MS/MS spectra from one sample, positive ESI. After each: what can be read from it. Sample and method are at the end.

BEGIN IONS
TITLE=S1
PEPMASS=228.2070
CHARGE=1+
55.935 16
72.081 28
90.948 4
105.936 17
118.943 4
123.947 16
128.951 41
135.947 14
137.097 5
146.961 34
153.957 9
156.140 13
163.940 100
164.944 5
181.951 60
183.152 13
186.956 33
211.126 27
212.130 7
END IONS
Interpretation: Tentative composition C12H26N3O+. This scan alone may not settle the call. Much of the strong signal is not assigned to this ion. RT = 2.8 min

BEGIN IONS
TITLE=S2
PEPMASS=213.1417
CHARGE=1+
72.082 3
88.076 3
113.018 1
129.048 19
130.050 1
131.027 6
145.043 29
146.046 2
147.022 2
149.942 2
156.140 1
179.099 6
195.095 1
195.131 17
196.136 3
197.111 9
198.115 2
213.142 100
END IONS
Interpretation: Precursor loses H2O to 195.131. Low-mass fragments fit 72.082 C4H10N+. RT = 2.8 min

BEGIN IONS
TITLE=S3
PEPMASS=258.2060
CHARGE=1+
58.065 4 C3H8N+
88.039 100 C3H6NO2+ (loss of C11H22O)
144.102 41 C7H14NO2+ (loss of C7H14O)
160.946 4
172.954 17
194.942 34
195.972 4
212.954 15
217.960 19
218.961 4
234.955 20
258.209 6 C14H28NO3+ precursor
END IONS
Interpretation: Ion C14H28NO3+, likely [M+H]+ of C14H27NO3; structure open. This scan alone may not settle the call. RT = 2.8 min

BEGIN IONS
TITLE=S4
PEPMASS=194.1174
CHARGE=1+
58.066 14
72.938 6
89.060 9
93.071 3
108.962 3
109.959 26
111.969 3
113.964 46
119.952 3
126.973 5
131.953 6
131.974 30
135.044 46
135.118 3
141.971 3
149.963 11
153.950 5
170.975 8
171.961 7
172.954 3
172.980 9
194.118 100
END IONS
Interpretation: Tentative composition C11H16NO2+. RT = 2.8 min

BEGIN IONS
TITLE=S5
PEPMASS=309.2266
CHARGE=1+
57.034 5 C3H5O+
58.066 5
59.050 100 C3H7O+
85.028 23 C4H5O2+
117.091 20 C6H13O2+ (loss of C9H20O4)
123.118 5 C9H15+ (loss of C6H18O6)
156.013 14
156.078 18
286.925 15
END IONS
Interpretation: [M+H]+ of C15H32O6; best candidate, uncertain: PPG (5), CC(O)COC(C)COC(C)COC(C)COC(C)CO. RT = 2.8 min.
Possible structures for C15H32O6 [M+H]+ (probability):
59% PPG (5), CC(O)COC(C)COC(C)COC(C)COC(C)CO
3% CC(O)COCC(C)OC(C)COCC(C)OC(C)CO
38% something else

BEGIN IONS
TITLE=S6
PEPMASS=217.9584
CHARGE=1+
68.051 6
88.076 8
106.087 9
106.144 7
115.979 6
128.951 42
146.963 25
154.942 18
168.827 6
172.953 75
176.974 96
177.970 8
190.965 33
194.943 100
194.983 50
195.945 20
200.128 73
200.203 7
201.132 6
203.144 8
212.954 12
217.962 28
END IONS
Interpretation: Reads as inorganic or metal-containing ion. RT = 2.8 min

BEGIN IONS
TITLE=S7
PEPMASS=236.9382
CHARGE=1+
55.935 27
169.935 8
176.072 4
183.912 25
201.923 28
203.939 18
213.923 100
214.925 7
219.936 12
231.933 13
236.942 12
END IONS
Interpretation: Reads as inorganic or metal-containing ion. RT = 2.9 min

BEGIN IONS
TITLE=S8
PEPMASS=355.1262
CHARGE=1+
279.109 23 C15H16N2NaO2+ (loss of C2H4O3)
280.117 6
308.902 7
323.099 100 C16H16N2NaO4+ (loss of CH4O)
324.103 30
355.127 64 C17H20N2NaO5+ precursor
END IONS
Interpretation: Ion C17H20N2NaO5+, likely [M+Na]+ of C17H20N2O5; structure open. RT = 2.9 min

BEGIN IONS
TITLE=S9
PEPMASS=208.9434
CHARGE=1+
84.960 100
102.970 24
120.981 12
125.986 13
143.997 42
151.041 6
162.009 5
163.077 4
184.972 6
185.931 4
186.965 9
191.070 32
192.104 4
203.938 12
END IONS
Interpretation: Reads as inorganic or metal-containing ion. RT = 2.9 min

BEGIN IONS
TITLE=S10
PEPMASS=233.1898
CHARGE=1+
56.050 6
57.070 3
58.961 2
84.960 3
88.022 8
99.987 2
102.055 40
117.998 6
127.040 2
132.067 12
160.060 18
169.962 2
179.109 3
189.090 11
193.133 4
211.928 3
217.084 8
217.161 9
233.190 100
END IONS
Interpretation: Low-mass fragments fit 57.070 C4H9+. RT = 2.9 min

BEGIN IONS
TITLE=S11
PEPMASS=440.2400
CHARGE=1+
86.097 15 C5H12N+
104.107 88 C5H14NO+
125.001 9 C2H6O4P+
184.073 100 C5H15NO4P+
440.240 20 C19H39NO8P+ precursor
END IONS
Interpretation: Tentatively the lipid PC 11:0 (C19H38NO8P, [M+H]+). RT = 2.9 min

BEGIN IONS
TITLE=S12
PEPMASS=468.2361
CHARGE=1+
86.096 15 C5H12N+
89.060 11 C4H9O2+
99.081 6 C6H11O+
104.107 94 C5H14NO+
133.088 7
184.073 100 C5H15NO4P+
185.079 7
450.233 7
468.235 13 C20H39NO9P+ precursor
END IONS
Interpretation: Tentatively the lipid LPC 12:2;O2 (C20H38NO9P, [M+H]+). RT = 2.9 min

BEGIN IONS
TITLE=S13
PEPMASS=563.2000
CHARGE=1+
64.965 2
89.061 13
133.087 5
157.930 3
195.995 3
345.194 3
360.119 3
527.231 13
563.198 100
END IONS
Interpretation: Precursor loses C8H13NO5 to 360.119. Low-mass fragments fit 89.061 C4H9O2+. Often a marker: 89.061 (polyethylene glycol unit); isomers are possible. RT = 2.9 min

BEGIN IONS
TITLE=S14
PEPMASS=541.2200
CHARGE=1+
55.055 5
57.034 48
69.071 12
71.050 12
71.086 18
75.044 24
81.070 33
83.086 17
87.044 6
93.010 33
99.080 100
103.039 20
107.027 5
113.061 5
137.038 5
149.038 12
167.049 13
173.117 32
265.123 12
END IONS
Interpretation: Low-mass fragments fit 113.061 C6H9O2+, 103.039 C4H7O3+, 87.044 C4H7O2+, 83.086 C6H11+, 81.070 C6H9+, 75.044 C3H7O2+, 71.086 C5H11+, 71.050 C4H7O+, 69.071 C5H9+, 57.034 C3H5O+, 55.055 C4H7+. Candidate ion formulas, none certain: C26H38O10P+, score 0.10. RT = 2.9 min

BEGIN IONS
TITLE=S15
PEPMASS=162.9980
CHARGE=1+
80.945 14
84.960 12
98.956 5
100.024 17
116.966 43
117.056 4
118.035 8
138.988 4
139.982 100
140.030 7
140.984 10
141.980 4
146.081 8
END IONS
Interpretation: Reads as inorganic or metal-containing ion. RT = 2.9 min

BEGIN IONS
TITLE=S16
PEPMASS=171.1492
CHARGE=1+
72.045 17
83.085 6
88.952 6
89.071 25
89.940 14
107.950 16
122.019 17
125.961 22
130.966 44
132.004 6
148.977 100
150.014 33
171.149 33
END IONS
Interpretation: Tentative composition C9H19N2O+. Much of the strong signal is not assigned to this ion. RT = 2.9 min

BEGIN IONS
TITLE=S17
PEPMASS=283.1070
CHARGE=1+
55.019 4 C3H3O+
213.105 11
226.073 32 C13H10N2O2+•
227.121 7
229.098 16 C13H13N2O2+ (loss of C3H2O)
240.092 12
241.075 5
241.097 100 C14H13N2O2+ (loss of C2H2O)
242.100 18
255.113 13 C15H15N2O2+ (loss of CO)
283.107 27 C16H15N2O3+ precursor
END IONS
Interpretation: Tentative composition C16H15N2O3+. Another ion of the same compound would help confirm this. RT = 2.9 min

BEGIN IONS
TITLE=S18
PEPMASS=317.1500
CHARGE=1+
227.118 15 C14H15N2O+ (loss of C3H6O3)
287.143 12
299.138 100 C17H19N2O3+ (loss of H2O)
300.141 25
END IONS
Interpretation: Tentative composition C17H21N2O4+. RT = 2.9 min

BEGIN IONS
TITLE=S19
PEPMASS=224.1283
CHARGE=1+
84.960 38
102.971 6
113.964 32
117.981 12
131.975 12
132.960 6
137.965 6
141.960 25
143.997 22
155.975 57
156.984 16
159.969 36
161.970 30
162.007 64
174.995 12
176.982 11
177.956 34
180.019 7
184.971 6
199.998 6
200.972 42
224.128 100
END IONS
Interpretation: Tentative composition C12H18NO3+. The call may need more than this one scan. Much of the strong signal is not assigned to this ion. RT = 2.9 min

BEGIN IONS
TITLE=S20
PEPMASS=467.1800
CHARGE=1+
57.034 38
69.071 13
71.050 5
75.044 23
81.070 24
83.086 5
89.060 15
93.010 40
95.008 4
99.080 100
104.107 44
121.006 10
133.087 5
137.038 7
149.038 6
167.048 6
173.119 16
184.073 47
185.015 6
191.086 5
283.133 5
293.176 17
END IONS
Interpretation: Low-mass fragments fit 104.107 C5H14NO+, 89.060 C4H9O2+, 81.070 C6H9+, 75.044 C3H7O2+, 71.050 C4H7O+, 69.071 C5H9+, 57.034 C3H5O+. Often a marker: 104.107 (choline), 89.060 (polyethylene glycol unit); isomers are possible. RT = 2.9 min

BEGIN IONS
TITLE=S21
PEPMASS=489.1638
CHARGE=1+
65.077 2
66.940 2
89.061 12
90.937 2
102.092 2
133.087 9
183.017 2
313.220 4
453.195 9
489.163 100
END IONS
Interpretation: Tentative composition C20H35KO9P+. Another ion of the same compound would help confirm this. RT = 3.0 min

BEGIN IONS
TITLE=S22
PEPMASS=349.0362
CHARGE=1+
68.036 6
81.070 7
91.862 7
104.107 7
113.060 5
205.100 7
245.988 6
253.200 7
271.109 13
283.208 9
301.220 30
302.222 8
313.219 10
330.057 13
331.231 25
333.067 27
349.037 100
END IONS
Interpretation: Tentative composition C12H14KN4O4S+. This scan alone may not settle the call. Much of the strong signal is not assigned to this ion. RT = 3.0 min

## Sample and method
Species: Homo sapiens
Instrument: Q Exactive
Preparation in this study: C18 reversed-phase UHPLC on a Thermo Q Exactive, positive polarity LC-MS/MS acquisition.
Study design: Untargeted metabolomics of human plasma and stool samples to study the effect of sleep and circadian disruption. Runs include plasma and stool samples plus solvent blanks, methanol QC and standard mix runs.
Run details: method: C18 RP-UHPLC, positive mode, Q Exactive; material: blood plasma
Project: ONR HumanStudy
Repository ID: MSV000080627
